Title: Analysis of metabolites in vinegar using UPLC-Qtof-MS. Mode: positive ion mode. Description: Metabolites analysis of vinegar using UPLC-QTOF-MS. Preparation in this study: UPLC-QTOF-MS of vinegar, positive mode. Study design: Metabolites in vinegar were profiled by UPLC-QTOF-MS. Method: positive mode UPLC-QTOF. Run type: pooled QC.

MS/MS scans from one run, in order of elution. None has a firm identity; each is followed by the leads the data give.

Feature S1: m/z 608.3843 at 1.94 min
45.032:2 87.042:5[C4H7O2+] 89.059:33[C4H9O2+] 131.067:5 133.085:74[C6H13O3+] 135.102:2 161.115:3 175.095:8[C8H15O4+] 177.113:39 218.089:6 218.098:6 219.128:4 221.139:16 265.164:7[C12H25O6+] 313.056:5 327.208:3 334.060:37 353.222:8 371.233:4 397.244:4 399.275:3 459.282:5[C20H43O11+] 503.299:7[C22H47O12+] 510.085:10 547.330:14[C24H51O13+ (C2H7NO lost)] 591.342:26 591.366:100 608.391:42
-> The ion is C26H58NO14+. Likely class: Organooxygen compounds.

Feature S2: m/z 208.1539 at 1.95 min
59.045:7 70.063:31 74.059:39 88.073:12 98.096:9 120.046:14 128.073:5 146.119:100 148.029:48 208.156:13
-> Small ions: 74.059 C3H8NO+.

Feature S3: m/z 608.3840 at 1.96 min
45.033:4[C2H5O+] 87.043:5[C4H7O2+] 89.058:38[C4H9O2+] 131.068:4[C6H11O3+] 133.085:66[C6H13O3+] 175.092:3 177.112:38[C8H17O4+] 218.093:10 221.138:16[C10H21O5+] 265.166:14 309.199:5 353.221:3 355.237:3 371.233:5 397.242:3 415.265:2 436.363:2 485.294:2 503.308:10[C22H47O12+] 547.343:38 591.364:100
-> The ion is C26H58NO14+. Likely class: Organooxygen compounds. A better scan would help confirm this.

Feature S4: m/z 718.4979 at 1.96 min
184.074:100 576.518:27 577.483:5[C36H65O5+] 577.519:93[C37H69O4+] 607.380:2 607.402:12[C35H60O6P+] 663.461:16[C35H68O9P+ (C3H5N lost)] 663.497:5[C36H72O8P+ (C2HNO lost)]
-> A weak lead: PS 32:0, C38H74NO10P, [M+H-H2O]+.

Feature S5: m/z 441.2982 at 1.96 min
81.068:2[C6H9+] 83.082:1 95.088:2 121.100:3[C9H13+] 135.113:1 135.120:2 147.119:1 161.127:1 177.163:11[C13H21+] 187.108:2 187.143:3 189.162:1[C14H21+] 201.166:2 203.174:4 207.137:3[C13H19O2+] 215.178:4[C16H23+] 233.116:17[C14H17O3+] 233.152:7[C15H21O2+] 247.140:2 247.156:2 247.171:4 253.197:2 255.210:1[C19H27+] 283.194:1 357.271:1 423.321:5 441.299:100[C28H41O4+ precursor]
-> Ion formula probably C28H41O4+.

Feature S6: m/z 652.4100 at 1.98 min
89.060:14[C4H9O2+ (*CCOCCO)] 105.070:3 133.085:23[C6H13O3+ (*CCOCCOCCO)] 175.100:4 177.108:15 221.140:9 265.163:5[C12H25O6+ (*CCOCCOCCOCCOCCOCCO)] 309.190:6[C14H29O7+ (*CCOCCOCCOCCOCCOCCOCCO)] 353.217:2 441.277:7 635.388:100[C28H59O15+ (NH3 lost)]
-> Likely HO-PEG14-OH, OCCOCCOCCOCCOCCOCCOCCOCCOCCOCCOCCOCCOCCOCCO (C28H58O15, [M+NH4]+). Likely class: Organooxygen compounds.
Chance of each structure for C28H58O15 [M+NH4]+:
HO-PEG14-OH, OCCOCCOCCOCCOCCOCCOCCOCCOCCOCCOCCOCCOCCOCCO: 0.80
none of these: 0.20

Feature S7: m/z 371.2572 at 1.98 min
57.069:5[C4H9+] 71.084:12[C5H11+] 81.068:6[C6H9+] 83.046:13 83.082:3 101.059:27[C5H9O2+] 111.044:59[C6H7O2+] 119.082:8 129.054:100[C6H9O3+] 259.139:6 266.995:23 309.254:6[C23H33+ (CH2O3 lost)] 353.253:56
-> Ion formula probably C24H35O3+. This ion alone may not settle the call.

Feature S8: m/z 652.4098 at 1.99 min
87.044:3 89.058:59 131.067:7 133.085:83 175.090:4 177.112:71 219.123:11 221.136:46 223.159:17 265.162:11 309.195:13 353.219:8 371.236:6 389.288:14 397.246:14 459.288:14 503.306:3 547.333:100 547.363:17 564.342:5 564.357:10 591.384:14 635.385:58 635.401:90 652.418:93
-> Neutral losses: NH3 to 635.385. Small ions: 89.058 C4H9O2+. Often a marker: 89.058 (polyethylene glycol unit); isomers are possible.

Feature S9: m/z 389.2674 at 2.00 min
97.064:5[C6H9O+] 107.083:9[C8H11+] 121.061:5 121.101:4[C9H13+] 145.103:5 161.131:10[C12H17+] 171.117:4[C13H15+] 185.133:7[C14H17+] 187.148:9[C14H19+] 197.135:5 199.145:8[C15H19+] 209.139:4 211.146:10[C16H19+] 227.139:5[C16H19O+] 229.160:7[C16H21O+] 235.154:5 239.142:9 239.177:5[C18H23+] 241.161:9 241.188:6 243.135:12[C16H19O2+] 245.155:16[C16H21O2+] 251.176:4 259.170:9[C17H23O2+] 271.171:5 271.203:5[C19H27O+] 279.093:17 297.184:7 307.243:25[C23H31+ (CH6O4 lost)] 317.230:6 325.257:6 335.239:37 343.272:21 353.249:100[C24H33O2+ (2 H2O lost)] 371.256:62[C24H35O3+ (H2O lost)] 389.273:5
-> Likely formula C24H36O4 ([M+H]+, ion C24H37O4+). Likely class: Steroids and steroid derivatives.
Chance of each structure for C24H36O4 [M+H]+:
3,12-Diketocholanic acid, CC(CCC(=O)O)C1CCC2C3CCC4CC(=O)CCC4(C)C3CC(=O)C12C: 0.25
9(11),(5beta)-Cholenic acid-3alpha-ol-12-one, CC(CCC(=O)O)C1CCC2C3CCC4CC(O)CCC4(C)C3=CC(=O)C12C: 0.05
7alpha-hydroxy-3-oxochol-4-en-24-oate, CC(CCC(=O)O)C1CCC2C3C(O)CC4=CC(=O)CCC4(C)C3CCC12C: 0.03
none of these: 0.67

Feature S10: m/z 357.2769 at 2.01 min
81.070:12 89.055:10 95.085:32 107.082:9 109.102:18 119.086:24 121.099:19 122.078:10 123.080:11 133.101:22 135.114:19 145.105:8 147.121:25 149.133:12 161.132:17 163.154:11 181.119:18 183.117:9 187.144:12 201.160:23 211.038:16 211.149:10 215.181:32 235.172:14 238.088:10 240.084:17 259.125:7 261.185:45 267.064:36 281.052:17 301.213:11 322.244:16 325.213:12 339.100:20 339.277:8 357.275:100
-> Ion formula probably C24H37O2+.

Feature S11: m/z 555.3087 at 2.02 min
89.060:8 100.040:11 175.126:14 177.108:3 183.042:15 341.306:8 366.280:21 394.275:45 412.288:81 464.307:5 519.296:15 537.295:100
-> Neutral losses: H2O to 537.295. Small ions: 100.040 C4H6NO2+, 89.060 C4H9O2+.

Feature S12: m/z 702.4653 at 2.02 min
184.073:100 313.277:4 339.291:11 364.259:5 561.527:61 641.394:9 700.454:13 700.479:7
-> Likely formula C37H68NO9P ([M+H]+, ion C37H69NO9P+). Likely class: Glycerophospholipids.

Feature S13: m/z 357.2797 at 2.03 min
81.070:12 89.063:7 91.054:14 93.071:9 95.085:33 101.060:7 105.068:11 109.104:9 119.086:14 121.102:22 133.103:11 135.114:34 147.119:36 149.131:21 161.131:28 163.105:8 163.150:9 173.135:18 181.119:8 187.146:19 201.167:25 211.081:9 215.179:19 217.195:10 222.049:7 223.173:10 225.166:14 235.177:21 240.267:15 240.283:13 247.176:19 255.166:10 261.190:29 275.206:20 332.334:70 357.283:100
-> Small ions: 163.105 C6H15N2O3+, 93.071 C7H9+, 81.070 C6H9+.

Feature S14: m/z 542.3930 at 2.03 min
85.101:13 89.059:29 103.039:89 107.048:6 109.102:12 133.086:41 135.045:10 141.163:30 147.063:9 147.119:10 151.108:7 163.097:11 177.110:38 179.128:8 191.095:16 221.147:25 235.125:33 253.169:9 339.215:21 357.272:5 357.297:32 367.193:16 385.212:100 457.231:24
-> Small ions: 141.163 C10H21+, 89.059 C4H9O2+, 85.101 C6H13+. Often a marker: 89.059 (polyethylene glycol unit); isomers are possible.

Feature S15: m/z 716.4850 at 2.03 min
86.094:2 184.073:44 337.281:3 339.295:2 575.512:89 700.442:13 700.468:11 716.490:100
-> Formula candidates: C38H71NO9P+ 0.11.

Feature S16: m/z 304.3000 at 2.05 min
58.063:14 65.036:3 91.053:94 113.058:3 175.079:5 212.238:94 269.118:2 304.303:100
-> Small ions: 58.063 C3H8N+. Formula candidates: C21H38N+ 0.44.
